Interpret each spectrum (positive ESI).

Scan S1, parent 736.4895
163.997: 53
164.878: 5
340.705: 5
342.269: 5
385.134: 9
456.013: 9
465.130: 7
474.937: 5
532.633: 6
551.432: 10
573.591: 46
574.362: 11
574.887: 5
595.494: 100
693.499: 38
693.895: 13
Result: Tentative composition C39H72NNaO8P+. This ion alone may not settle the call. Eluted at 603 s.

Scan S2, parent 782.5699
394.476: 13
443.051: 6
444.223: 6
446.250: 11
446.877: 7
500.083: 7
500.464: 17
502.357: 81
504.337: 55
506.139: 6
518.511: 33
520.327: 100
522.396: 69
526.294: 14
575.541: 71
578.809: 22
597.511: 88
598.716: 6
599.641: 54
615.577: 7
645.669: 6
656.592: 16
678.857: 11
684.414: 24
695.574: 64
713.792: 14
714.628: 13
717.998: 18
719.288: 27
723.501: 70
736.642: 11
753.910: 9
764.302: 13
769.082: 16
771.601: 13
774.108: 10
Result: Tentative composition C44H81NO8P+. This scan alone may not settle the call. Eluted at 603 s.

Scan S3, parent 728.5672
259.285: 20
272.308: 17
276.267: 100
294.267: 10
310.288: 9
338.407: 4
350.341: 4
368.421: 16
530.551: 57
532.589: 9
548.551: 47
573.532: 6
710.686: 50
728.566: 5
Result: Tentative composition C41H78NO9+. Eluted at 604 s.

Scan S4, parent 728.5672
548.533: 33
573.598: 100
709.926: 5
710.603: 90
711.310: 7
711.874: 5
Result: Tentative composition C41H78NO9+. This scan alone may not settle the call. Eluted at 604 s.

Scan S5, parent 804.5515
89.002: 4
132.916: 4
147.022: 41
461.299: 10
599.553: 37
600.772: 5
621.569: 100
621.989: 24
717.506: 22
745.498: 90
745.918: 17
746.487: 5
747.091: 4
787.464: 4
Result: Tentative composition C44H80NNaO8P+. This scan alone may not settle the call. Eluted at 605 s.

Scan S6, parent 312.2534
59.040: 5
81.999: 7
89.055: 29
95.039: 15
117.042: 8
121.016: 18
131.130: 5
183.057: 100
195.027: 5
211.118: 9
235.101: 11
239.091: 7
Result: Tentative composition C18H34NO3+. This scan alone may not settle the call. Much of the strong signal is not assigned to this ion. Eluted at 605 s.

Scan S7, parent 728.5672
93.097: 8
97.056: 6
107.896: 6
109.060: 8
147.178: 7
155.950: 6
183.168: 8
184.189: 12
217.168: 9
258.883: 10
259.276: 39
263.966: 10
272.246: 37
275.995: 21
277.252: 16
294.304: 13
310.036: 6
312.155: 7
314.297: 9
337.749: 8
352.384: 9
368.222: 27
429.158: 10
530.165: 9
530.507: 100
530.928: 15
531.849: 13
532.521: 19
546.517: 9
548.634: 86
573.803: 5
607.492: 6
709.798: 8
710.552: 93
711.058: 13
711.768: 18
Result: Tentative composition C41H78NO9+. Eluted at 607 s.

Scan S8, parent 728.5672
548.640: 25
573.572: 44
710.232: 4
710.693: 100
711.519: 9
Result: Tentative composition C41H78NO9+. This scan alone may not settle the call. Much of the strong signal is not assigned to this ion. Eluted at 607 s.

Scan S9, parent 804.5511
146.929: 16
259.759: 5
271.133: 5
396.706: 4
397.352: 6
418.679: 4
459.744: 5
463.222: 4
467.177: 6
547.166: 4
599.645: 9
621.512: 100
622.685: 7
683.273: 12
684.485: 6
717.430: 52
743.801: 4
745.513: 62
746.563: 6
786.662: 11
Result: Tentatively the lipid PC 36:4 (C44H80NO8P, [M+Na]+). This scan alone may not settle the call. (p = 0.65). Eluted at 609 s.
Fragment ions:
  271.133 C17H19O3+
  463.222 C23H37NaO6P+
  745.513 C42H75NaO7P+ loss of C2H5NO

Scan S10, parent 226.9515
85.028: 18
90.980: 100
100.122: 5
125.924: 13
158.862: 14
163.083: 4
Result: Likely inorganic or metal-containing ion. (p = 0.65). Eluted at 612 s.

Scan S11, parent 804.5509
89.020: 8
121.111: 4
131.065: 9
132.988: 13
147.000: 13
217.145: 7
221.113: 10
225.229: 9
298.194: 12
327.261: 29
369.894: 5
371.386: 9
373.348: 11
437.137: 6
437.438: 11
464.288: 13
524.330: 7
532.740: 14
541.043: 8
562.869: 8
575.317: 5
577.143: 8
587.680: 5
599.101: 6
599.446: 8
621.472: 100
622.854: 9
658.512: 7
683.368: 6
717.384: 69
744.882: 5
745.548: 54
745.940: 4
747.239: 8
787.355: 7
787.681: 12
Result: Tentative composition C44H80NNaO8P+. This scan alone may not settle the call. Eluted at 613 s.

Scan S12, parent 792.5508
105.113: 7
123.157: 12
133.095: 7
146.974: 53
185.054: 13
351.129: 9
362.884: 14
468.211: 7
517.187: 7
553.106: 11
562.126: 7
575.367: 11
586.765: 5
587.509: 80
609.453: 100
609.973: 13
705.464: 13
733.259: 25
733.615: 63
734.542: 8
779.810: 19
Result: Tentative composition C43H80NNaO8P+. This ion alone may not settle the call. Eluted at 614 s.

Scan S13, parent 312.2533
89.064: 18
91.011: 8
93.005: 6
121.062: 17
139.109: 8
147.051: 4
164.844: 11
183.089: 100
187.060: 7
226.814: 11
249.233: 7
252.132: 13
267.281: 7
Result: Tentative composition C18H34NO3+. Eluted at 614 s.

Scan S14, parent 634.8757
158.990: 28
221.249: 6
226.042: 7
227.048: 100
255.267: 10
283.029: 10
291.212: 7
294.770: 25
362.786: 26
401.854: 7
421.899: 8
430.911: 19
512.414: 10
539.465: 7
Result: Likely inorganic or metal-containing ion. This scan alone may not settle the call. (p = 0.78). Eluted at 614 s.

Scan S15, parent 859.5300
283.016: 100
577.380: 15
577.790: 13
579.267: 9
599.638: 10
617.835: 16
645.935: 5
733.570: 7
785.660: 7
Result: Tentative composition C43H81NaO13P+. Eluted at 617 s.

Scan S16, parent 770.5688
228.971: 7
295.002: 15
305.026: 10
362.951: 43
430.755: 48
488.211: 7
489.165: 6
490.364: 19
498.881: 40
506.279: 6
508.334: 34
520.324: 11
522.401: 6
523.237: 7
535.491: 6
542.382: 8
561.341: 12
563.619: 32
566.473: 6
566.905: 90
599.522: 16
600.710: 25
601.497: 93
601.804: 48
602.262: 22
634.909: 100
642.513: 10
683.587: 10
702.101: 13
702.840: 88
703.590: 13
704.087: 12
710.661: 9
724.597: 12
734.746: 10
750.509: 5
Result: Tentative composition C43H81NO8P+. This scan alone may not settle the call. Much of the strong signal is not assigned to this ion. Eluted at 617 s.

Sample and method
Organism or sample type: Komagataella phaffii
Acquired on: Orbitrap ID-X
Material: yeast cells
Method: reverse phase, positive mode, MSn (MS3) on Orbitrap ID-X
Title: Komagataella phaffii lipids RP IDX
